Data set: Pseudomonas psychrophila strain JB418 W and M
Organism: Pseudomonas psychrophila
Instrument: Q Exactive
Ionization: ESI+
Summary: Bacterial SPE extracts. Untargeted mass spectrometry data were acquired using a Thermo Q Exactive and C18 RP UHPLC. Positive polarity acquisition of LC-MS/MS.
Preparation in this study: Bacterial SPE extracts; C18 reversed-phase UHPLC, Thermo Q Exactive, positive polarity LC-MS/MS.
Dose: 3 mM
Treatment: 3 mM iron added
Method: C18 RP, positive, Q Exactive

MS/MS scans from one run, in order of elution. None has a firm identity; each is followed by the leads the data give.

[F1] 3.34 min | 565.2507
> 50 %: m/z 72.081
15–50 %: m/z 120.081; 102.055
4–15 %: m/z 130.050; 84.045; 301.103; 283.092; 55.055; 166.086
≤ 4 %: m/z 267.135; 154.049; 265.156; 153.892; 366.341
Fragments with one fitting formula: 130.050 C5H8NO3+, 120.081 C8H10N+, 102.055 C4H8NO2+, 84.045 C4H6NO+, 72.081 C4H10N+, 55.055 C4H7+. Often a marker: 120.081 (phenylalanine immonium); isomers are possible. Candidate ion formulas, none certain: C26H37N4O10+ 0.14.

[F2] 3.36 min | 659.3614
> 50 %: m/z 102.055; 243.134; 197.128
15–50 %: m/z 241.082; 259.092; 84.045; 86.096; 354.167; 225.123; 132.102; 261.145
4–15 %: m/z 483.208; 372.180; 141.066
Candidate ion formulas, none certain: C29H51N6O11+ 0.53. The first would be C29H50N6O11 as [M+H]+. Assuming C29H51N6O11+: peaks explained: 483.208 C21H31N4O9+, 354.167 C16H24N3O6+, 261.145 C11H21N2O5+, 259.092 C10H15N2O6+, 243.134 C11H19N2O4+, 241.082 C10H13N2O5+, 225.123 C11H17N2O3+, 197.128 C10H17N2O2+, 141.066 C6H9N2O2+, 132.102 C6H14NO2+, 102.055 C4H8NO2+, 86.096 C5H12N+, 84.045 C4H6NO+.

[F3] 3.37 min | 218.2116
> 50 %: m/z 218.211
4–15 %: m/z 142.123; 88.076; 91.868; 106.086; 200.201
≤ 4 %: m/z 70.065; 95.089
The ion is C12H28NO2+.
Peak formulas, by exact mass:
m/z 70.065 C4H8N+
m/z 88.076 C4H10NO+
m/z 106.086 C4H12NO2+
m/z 200.201 C12H26NO+ (loss of H2O)
m/z 218.211 C12H28NO2+ precursor
Possible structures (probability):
Dodecanoic acid, CCCCCCCCCCCC(=O)O as [M+NH4]+, p=0.30
Methyl undecanoate, CCCCCCCCCCC(=O)OC as [M+NH4]+, p=0.08
2-[2-hydroxyethyl(octyl)amino]ethanol, CCCCCCCCN(CCO)CCO as [M+H]+, p=0.06
not listed, p=0.56

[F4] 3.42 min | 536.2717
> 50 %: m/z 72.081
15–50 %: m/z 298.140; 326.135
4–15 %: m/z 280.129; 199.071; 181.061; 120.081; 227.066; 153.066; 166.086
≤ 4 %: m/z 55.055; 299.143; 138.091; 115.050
Tentative composition C25H38N5O8+.
Peak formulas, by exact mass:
m/z 72.081 C4H10N+
m/z 120.081 C8H10N+
m/z 153.066 C7H9N2O2+
m/z 166.086 C9H12NO2+
m/z 181.061 C8H9N2O3+
m/z 199.071 C8H11N2O4+
m/z 227.066 C9H11N2O5+
m/z 280.129 C13H18N3O4+
m/z 298.140 C13H20N3O5+
m/z 326.135 C14H20N3O6+

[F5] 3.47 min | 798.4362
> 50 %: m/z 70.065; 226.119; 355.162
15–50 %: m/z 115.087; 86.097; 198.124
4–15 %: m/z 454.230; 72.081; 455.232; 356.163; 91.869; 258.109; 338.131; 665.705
Fragments with one fitting formula: 115.087 C5H11N2O+, 86.097 C5H12N+, 72.081 C4H10N+, 70.065 C4H8N+. Often a marker: 86.097 (leucine or isoleucine immonium), 70.065 (proline immonium); isomers are possible.

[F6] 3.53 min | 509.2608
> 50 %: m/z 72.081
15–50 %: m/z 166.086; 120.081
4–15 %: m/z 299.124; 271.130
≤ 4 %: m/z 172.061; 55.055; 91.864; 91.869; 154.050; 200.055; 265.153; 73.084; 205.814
Fragments with one fitting formula: 166.086 C9H12NO2+, 120.081 C8H10N+, 72.081 C4H10N+. Often a marker: 120.081 (phenylalanine immonium); isomers are possible.

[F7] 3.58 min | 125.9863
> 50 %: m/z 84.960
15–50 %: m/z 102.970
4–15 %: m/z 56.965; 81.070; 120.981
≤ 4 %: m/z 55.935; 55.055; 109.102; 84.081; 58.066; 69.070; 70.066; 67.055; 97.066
Reads as calcium adduct ion (CaC3H4NO2+).

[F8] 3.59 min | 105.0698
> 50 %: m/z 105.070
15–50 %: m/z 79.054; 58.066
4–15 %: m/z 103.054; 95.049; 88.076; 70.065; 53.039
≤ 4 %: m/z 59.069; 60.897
Fragments with one fitting formula: 103.054 C8H7+, 79.054 C6H7+, 53.039 C4H5+.

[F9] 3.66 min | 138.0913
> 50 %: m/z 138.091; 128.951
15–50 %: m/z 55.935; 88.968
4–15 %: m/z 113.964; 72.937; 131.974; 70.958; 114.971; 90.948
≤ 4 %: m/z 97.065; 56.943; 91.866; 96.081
Reads as inorganic or metal-containing ion.

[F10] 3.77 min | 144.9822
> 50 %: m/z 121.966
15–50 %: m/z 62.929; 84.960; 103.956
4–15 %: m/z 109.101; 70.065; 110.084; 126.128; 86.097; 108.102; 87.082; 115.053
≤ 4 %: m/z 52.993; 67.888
Reads as inorganic or metal-containing ion.

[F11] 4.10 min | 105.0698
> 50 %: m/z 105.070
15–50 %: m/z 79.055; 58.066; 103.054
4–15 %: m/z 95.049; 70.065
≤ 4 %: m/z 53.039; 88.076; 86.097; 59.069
Fragments with one fitting formula: 103.054 C8H7+, 79.055 C6H7+, 53.039 C4H5+.

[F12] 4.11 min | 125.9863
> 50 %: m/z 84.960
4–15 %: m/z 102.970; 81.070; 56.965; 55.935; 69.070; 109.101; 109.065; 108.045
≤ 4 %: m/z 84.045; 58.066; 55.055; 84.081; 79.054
Reads as calcium adduct ion (CaC3H4NO2+).

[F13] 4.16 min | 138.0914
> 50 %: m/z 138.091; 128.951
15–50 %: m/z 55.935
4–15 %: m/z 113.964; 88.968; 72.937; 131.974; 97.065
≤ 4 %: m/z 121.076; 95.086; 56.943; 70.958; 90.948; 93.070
Reads as inorganic or metal-containing ion.

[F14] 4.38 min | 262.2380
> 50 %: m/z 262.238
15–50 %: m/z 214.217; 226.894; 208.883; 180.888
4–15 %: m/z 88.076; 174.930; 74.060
The ion is C14H32NO3+. A better scan would help confirm this.

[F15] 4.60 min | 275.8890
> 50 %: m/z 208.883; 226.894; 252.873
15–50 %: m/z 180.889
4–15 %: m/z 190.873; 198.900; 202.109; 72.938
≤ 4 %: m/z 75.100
Reads as inorganic or metal-containing ion.

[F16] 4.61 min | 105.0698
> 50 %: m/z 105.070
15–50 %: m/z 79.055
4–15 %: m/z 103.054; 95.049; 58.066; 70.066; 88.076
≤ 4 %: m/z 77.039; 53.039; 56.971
Precursor loses C2H4 to 77.039. Fragments with one fitting formula: 103.054 C8H7+, 79.055 C6H7+, 77.039 C6H5+.

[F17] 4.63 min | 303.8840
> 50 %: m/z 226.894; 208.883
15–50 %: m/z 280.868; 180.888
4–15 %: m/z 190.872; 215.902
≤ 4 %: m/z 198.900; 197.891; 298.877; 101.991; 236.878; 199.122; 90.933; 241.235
Reads as inorganic or metal-containing ion.

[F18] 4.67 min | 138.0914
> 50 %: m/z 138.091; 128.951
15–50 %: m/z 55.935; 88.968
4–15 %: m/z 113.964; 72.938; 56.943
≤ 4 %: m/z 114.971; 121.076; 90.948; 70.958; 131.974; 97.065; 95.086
Reads as inorganic or metal-containing ion.

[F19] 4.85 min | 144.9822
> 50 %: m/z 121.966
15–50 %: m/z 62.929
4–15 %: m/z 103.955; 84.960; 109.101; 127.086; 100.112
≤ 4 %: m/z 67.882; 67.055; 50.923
Reads as inorganic or metal-containing ion.

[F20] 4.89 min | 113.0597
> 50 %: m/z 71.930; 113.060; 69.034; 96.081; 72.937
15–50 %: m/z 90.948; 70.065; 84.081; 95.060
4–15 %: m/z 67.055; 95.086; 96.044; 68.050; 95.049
Precursor loses CH2O2 to 67.055. Fragments with one fitting formula: 95.049 C6H7O+, 69.034 C4H5O+, 68.050 C4H6N+, 67.055 C5H7+.

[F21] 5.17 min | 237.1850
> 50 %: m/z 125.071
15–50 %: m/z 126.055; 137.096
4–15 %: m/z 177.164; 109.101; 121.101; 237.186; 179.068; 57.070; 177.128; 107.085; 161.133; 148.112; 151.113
Tentative composition C15H25O2+. Much of the strong signal is not assigned to this ion.

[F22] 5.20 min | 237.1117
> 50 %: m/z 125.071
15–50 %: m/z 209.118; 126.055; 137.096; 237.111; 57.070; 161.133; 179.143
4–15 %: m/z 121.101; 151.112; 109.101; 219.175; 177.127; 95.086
The ion is C13H17O4+. A better scan would help confirm this.

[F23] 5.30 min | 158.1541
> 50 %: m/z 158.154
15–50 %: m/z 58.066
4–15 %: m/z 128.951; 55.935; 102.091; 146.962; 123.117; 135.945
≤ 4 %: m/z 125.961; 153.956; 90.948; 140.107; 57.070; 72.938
Ion C9H20NO+, likely [M+H]+ of C9H19NO; structure open.

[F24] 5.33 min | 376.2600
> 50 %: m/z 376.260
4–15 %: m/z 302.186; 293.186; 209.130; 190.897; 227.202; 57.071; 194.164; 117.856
The ion is C21H34N3O3+. A better scan would help confirm this.

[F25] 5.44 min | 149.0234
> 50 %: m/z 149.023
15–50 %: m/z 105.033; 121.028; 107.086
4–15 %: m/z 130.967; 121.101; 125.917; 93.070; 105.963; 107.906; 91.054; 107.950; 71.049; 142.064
The ion is C8H5O3+.

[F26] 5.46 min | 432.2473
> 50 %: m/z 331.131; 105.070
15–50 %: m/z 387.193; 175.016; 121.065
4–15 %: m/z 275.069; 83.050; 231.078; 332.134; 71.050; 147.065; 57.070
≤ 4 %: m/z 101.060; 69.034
Fragments with one fitting formula: 147.065 C6H11O4+, 121.065 C8H9O+, 105.070 C8H9+, 83.050 C5H7O+, 71.050 C4H7O+, 57.070 C4H9+.

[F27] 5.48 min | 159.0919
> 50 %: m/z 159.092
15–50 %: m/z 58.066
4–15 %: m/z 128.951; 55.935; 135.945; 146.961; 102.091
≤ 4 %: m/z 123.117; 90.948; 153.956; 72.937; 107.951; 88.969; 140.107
Fragments with one fitting formula: 123.117 C9H15+.

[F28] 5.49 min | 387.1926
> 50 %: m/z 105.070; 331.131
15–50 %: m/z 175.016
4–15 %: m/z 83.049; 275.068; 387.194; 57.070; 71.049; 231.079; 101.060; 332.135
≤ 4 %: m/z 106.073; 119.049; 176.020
Tentative composition C21H27N2O5+. A better scan would help confirm this.
Peak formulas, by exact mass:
m/z 57.070 C4H9+
m/z 71.049 C4H7O+
m/z 83.049 C5H7O+
m/z 101.060 C5H9O2+
m/z 105.070 C8H9+
m/z 387.194 C21H27N2O5+ precursor

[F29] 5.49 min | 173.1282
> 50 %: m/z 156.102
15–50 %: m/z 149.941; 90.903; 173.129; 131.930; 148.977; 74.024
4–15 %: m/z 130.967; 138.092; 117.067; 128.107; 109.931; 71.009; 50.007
Precursor loses NH3 to 156.102. Fragments with one fitting formula: 156.102 C8H14NO2+, 128.107 C7H14NO+, 74.024 C2H4NO2+.
